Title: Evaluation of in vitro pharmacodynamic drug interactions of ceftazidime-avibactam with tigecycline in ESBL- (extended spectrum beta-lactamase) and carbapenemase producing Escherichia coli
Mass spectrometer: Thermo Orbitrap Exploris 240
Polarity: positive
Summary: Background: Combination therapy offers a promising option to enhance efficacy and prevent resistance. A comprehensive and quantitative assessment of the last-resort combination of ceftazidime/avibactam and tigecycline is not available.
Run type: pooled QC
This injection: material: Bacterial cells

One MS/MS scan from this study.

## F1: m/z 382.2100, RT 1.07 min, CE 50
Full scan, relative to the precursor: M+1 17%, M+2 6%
110.071 = 999 C5H8N3+; 70.065 = 271 C4H8N+; 382.205 = 201; 166.086 = 180 C9H12NO2+; 86.097 = 177 C5H12N+; 166.062 = 176 C7H8N3O2+; 178.136 = 171 C12H18O+•; 97.029 = 157 C5H5O2+; 72.994 = 157
Assignment: Tentatively Leu-Ile-Val, CCC(C)C(NC(=O)C(N)CC(C)C)C(=O)NC(C(=O)O)C(C)C or a related isomer (C17H33N3O4, [M+K]+). This ion alone may not settle the call.
